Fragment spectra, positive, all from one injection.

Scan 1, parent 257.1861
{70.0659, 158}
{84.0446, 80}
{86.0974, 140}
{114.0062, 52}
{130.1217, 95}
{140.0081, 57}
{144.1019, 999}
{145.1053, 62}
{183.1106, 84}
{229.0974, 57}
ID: C13H25N2O3+; most likely C13H24N2O3 as [M+H]+. No structure assigned. Class: Carboxylic acids and derivatives. This scan alone may not settle the call. (p = 0.87). Retention time: 3.7 min.
Chance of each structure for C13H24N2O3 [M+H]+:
CC(C)CC(NC(C)C(=O)N1CCCC1)C(=O)O (0.34)
none of these (0.66)
Peaks:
m/z 144.1019 C7H14NO2+
m/z 86.0974 C5H12N+
m/z 84.0446 C4H6NO+
m/z 70.0659 C4H8N+

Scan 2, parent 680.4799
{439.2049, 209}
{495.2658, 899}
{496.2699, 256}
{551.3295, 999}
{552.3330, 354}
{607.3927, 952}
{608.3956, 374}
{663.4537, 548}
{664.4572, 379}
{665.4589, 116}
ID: [M+NH4]+ of C42H63O4P, probably Tris(2,4-di-tert-butylphenyl)phosphate, CC(C)(C)c1ccc(OP(=O)(Oc2ccc(C(C)(C)C)cc2C(C)(C)C)Oc2ccc(C(C)(C)C)cc2C(C)(C)C)c(C(C)(C)C)c1. Class: Organic phosphoric acids and derivatives. (p = 0.80). Retention time: 11.8 min.
Chance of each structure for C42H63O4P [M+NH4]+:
Tris(2,4-di-tert-butylphenyl)phosphate, CC(C)(C)c1ccc(OP(=O)(Oc2ccc(C(C)(C)C)cc2C(C)(C)C)Oc2ccc(C(C)(C)C)cc2C(C)(C)C)c(C(C)(C)C)c1 (0.80)
none of these (0.20)
Peaks:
m/z 663.4537 C42H64O4P+ (NH3 lost)
m/z 607.3927 C38H56O4P+ (C4H11N lost)
m/z 551.3295 C34H48O4P+
m/z 495.2658 C30H40O4P+
m/z 439.2049 C26H32O4P+

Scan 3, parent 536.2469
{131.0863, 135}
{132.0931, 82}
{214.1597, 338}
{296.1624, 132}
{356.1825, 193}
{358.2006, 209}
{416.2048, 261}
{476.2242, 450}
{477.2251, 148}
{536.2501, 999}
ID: Neutral losses: C6H12O6 to 356.1825. No formula scored well. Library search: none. Retention time: 6.2 min.

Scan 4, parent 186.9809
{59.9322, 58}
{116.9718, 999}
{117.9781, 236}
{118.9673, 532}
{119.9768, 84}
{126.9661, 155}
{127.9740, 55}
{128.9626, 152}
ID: Likely inorganic or metal-containing ion. (p = 0.80). Retention time: 11.5 min.

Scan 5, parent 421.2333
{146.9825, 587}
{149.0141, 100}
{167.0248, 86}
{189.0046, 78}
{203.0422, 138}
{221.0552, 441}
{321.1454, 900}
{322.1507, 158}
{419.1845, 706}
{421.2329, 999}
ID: C18H39NaO7P+; most likely C18H39O7P as [M+Na]+. No structure assigned. Retention time: 7.3 min.

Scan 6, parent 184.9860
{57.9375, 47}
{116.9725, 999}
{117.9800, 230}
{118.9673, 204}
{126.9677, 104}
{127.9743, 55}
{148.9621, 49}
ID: Likely inorganic or metal-containing ion. (p = 0.80). Retention time: 11.1 min.

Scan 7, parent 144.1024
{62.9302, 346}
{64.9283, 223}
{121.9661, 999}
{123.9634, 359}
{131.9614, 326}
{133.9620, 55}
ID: Likely inorganic or metal-containing ion. (p = 0.80). Retention time: 12.6 min.

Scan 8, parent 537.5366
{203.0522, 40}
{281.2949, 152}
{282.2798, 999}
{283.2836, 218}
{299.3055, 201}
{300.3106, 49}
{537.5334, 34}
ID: Tentatively N-[2-(hexadecanoylamino)ethyl]hexadecanamide, CCCCCCCCCCCCCCCC(=O)NCCNC(=O)CCCCCCCCCCCCCCC or a related isomer (C34H68N2O2, [M+H]+). Class: Fatty Acyls. (p = 0.68). Retention time: 12.0 min.
Chance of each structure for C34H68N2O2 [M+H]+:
N-[2-(hexadecanoylamino)ethyl]hexadecanamide, CCCCCCCCCCCCCCCC(=O)NCCNC(=O)CCCCCCCCCCCCCCC (0.68)
none of these (0.32)
Peaks:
m/z 537.5334 C34H69N2O2+ precursor
m/z 299.3055 C18H39N2O+
m/z 282.2798 C18H36NO+
m/z 281.2949 C18H37N2+

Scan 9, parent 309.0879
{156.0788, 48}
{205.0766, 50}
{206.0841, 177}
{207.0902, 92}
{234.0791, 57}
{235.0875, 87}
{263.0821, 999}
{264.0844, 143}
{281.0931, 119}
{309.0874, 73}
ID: [M+H]+ of C17H12N2O4, probably Flazin, O=C(O)c1cc2c([nH]c3ccccc32)c(-c2ccc(CO)o2)n1. Class: Harmala alkaloids. (p = 0.80). Retention time: 4.6 min.
Chance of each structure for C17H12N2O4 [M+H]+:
Flazin, O=C(O)c1cc2c([nH]c3ccccc32)c(-c2ccc(CO)o2)n1 (0.80)
none of these (0.20)
Peaks:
m/z 309.0874 C17H13N2O4+ precursor
m/z 281.0931 C16H13N2O3+ (CO lost)
m/z 263.0821 C16H11N2O2+ (CH2O2 lost)
m/z 235.0875 C15H11N2O+ (C2H2O3 lost)
m/z 206.0841 C14H10N2+•
m/z 205.0766 C14H9N2+

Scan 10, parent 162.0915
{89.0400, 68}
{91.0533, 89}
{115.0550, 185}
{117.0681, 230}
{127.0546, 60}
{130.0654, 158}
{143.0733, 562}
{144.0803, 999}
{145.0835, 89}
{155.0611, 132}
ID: [M+H]+ of C10H11NO, probably Indole-3-ethanol, OCCc1c[nH]c2ccccc12. Class: Indoles and derivatives. (p = 0.76). Retention time: 3.9 min.
Chance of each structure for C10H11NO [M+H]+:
Indole-3-ethanol, OCCc1c[nH]c2ccccc12 (0.76)
none of these (0.24)
Peaks:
m/z 144.0803 C10H10N+ (H2O lost)
m/z 143.0733 C10H9N+•
m/z 130.0654 C9H8N+ indolylmethyl (quinolinium)
m/z 127.0546 C10H7+ (H2O + NH3 lost)
m/z 115.0550 C9H7+ (CH5NO lost)

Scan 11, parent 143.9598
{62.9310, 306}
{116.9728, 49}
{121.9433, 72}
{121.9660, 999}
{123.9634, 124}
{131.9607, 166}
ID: Likely inorganic or metal-containing ion. (p = 0.80). Retention time: 12.8 min.

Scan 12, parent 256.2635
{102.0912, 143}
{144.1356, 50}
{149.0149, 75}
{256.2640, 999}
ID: Tentative composition C16H34NO+. (p = 0.79). Retention time: 8.3 min.
Chance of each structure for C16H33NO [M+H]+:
N-(9-methyldecyl)pentanamide, CCCCC(=O)NCCCCCCCCC(C)C (0.23)
N-undecylpentanamide, CCCCCCCCCCCNC(=O)CCCC (0.09)
Palmitamide, CCCCCCCCCCCCCCCC(N)=O (0.04)
none of these (0.64)
Peaks:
m/z 256.2640 C16H34NO+ precursor
m/z 102.0912 C5H12NO+

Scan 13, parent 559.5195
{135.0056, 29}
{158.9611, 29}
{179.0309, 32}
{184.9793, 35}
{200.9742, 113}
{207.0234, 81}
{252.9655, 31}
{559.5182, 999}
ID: Likely inorganic or metal-containing ion. This scan alone may not settle the call. (p = 0.60). Retention time: 12.5 min.

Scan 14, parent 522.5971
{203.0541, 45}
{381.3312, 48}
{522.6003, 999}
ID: Composition C36H76N+; not identified further. This scan alone may not settle the call. Retention time: 10.4 min.

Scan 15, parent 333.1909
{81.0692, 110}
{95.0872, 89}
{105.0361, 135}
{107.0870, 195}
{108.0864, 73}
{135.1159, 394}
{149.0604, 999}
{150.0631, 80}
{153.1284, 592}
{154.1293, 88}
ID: C16H29O7+; most likely C16H28O7 as [M+H]+. No structure assigned. This scan alone may not settle the call. (p = 0.82). Retention time: 4.0 min.
Peaks:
m/z 153.1284 C10H17O+
m/z 149.0604 C9H9O2+
m/z 81.0692 C6H9+

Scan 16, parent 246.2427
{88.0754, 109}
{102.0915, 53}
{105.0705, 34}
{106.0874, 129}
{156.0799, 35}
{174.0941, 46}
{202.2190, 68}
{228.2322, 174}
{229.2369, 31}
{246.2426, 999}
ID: Composition C14H32NO2+; not identified further. This scan alone may not settle the call. Retention time: 5.1 min.

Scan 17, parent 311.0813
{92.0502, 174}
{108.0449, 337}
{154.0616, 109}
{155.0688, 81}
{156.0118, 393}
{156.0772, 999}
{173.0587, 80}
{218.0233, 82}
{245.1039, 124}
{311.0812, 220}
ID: [M+H]+ of C12H14N4O4S, probably Sulfadimethoxine, COc1cc(NS(=O)(=O)c2ccc(N)cc2)nc(OC)n1. Class: Benzene and substituted derivatives. (p = 0.79). Retention time: 4.4 min.
Chance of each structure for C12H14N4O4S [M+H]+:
Sulfadimethoxine, COc1cc(NS(=O)(=O)c2ccc(N)cc2)nc(OC)n1 (0.79)
sulphamoprine, COc1cc(OC)nc(NS(=O)(=O)c2ccc(N)cc2)n1 (0.09)
Sulfadoxine, COc1ncnc(NS(=O)(=O)c2ccc(N)cc2)c1OC (0.05)
none of these (0.07)
Peaks:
m/z 311.0812 C12H15N4O4S+ precursor
m/z 245.1039 C12H13N4O2+ (H2O2S lost)
m/z 218.0233 C6H8N3O4S+ from *S(=O)(=O)Nc1cc(OC)nc(OC)n1
m/z 156.0772 C6H10N3O2+ from *Nc1cc(OC)nc(OC)n1
m/z 156.0118 C6H6NO2S+ from *S(=O)(=O)c1ccc(N)cc1
m/z 154.0616 C6H8N3O2+ from *Nc1cc(OC)nc(OC)n1
m/z 108.0449 C6H6NO+
m/z 92.0502 C6H6N+ from *c1ccc(N)cc1

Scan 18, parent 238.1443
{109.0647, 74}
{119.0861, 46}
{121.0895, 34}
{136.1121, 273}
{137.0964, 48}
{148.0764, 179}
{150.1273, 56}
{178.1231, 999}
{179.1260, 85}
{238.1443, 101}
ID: C13H20NO3+; most likely C13H19NO3 as [M+H]+. No structure assigned. (p = 0.86). Retention time: 5.4 min.
Peaks:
m/z 238.1443 C13H20NO3+ precursor
m/z 178.1231 C11H16NO+ (C2H4O2 lost)
m/z 150.1273 C10H16N+ (C3H4O3 lost)
m/z 148.0764 C9H10NO+ (C4H10O2 lost)
m/z 137.0964 C9H13O+
m/z 136.1121 C9H14N+
m/z 119.0861 C9H11+
m/z 109.0647 C7H9O+

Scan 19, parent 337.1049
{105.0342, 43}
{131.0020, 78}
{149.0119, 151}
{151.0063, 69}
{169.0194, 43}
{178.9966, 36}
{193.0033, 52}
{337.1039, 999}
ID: Composition C18H18NaO5+; not identified further. This ion alone may not settle the call. Retention time: 6.6 min.

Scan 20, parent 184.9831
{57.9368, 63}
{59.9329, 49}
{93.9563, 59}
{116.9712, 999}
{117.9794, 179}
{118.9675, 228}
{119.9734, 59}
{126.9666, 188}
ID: Likely inorganic or metal-containing ion. (p = 0.80). Retention time: 12.2 min.

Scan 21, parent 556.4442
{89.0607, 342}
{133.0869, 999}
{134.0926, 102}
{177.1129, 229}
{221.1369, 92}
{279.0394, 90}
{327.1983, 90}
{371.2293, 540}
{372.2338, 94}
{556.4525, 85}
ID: C28H62NO9+; most likely C28H58O9 as [M+NH4]+. No structure assigned. Class: Organooxygen compounds. This scan alone may not settle the call. (p = 0.88). Retention time: 7.8 min.
Chance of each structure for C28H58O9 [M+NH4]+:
Octaethylene glycol monododecyl ether, CCCCCCCCCCCCOCCOCCOCCOCCOCCOCCOCCOCCO (0.42)
CCCCCCCCCCC(C)OCCOCCOCCOCCOCCOCCOCCOCCO (in silico) (0.03)
none of these (0.55)
Peaks:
m/z 177.1129 C8H17O4+
m/z 133.0869 C6H13O3+
m/z 89.0607 C4H9O2+

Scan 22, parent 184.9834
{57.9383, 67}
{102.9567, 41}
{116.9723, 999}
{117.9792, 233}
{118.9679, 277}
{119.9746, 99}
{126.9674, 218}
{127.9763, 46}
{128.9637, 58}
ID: Likely inorganic or metal-containing ion. (p = 0.80). Retention time: 11.7 min.

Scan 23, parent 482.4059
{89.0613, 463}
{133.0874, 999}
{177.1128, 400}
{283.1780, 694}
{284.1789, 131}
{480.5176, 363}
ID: Composition C25H56NO7+; not identified further. This scan alone may not settle the call. Some main peaks are unassigned, so the spectrum may be mixed. Retention time: 8.2 min.

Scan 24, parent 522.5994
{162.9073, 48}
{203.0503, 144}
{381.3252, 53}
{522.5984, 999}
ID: Composition C36H76N+; not identified further. This scan alone may not settle the call. Retention time: 9.5 min.

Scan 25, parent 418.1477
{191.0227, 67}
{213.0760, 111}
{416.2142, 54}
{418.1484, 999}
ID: Composition C19H25NNaO8+; not identified further. This ion alone may not settle the call. Retention time: 4.3 min.

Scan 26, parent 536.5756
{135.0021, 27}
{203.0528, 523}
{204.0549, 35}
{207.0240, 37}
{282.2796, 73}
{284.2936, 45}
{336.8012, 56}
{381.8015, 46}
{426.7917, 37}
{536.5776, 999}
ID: Tentative composition C36H74NO+. This scan alone may not settle the call. Retention time: 11.7 min.

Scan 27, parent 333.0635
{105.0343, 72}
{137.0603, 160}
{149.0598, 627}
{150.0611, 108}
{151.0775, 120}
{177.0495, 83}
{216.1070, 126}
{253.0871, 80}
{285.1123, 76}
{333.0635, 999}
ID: [M+Na]+ of C12H14N4O4S, probably Sulfadimethoxine, COc1cc(NS(=O)(=O)c2ccc(N)cc2)nc(OC)n1. This ion alone may not settle the call. (p = 0.71). Retention time: 4.4 min.
Peaks:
m/z 333.0635 C12H14N4NaO4S+ precursor
m/z 149.0598 C9H9O2+
m/z 137.0603 C8H9O2+
m/z 105.0343 C7H5O+

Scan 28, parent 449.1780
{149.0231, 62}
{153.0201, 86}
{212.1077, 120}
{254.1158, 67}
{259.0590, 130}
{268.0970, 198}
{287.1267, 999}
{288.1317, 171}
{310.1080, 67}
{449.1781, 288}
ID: C21H30NaO9+; most likely C21H30O9 as [M+Na]+. No structure assigned. This scan alone may not settle the call. (p = 0.87). Retention time: 3.9 min.
Peaks:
m/z 449.1781 C21H30NaO9+ precursor
m/z 287.1267 C15H20NaO4+
m/z 259.0590 C12H12NaO5+
m/z 149.0231 C8H5O3+

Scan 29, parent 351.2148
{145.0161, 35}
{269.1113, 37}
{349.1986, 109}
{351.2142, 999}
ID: Tentative composition C18H32NaO5+. This scan alone may not settle the call. Retention time: 5.0 min.

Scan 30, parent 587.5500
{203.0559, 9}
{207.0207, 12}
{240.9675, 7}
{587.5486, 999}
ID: Composition C36H72N2NaO2+; not identified further. This ion alone may not settle the call. Retention time: 13.0 min.

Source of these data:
Source given for the study: food metagenome
Instrument: maXis
Preparation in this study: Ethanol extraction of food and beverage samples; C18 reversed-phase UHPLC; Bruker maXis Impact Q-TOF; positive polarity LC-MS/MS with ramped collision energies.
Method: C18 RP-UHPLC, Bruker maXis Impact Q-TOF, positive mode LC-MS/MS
Material: food and beverage
Extract: ethanol
Data set: Global Foodomics dataset 3500
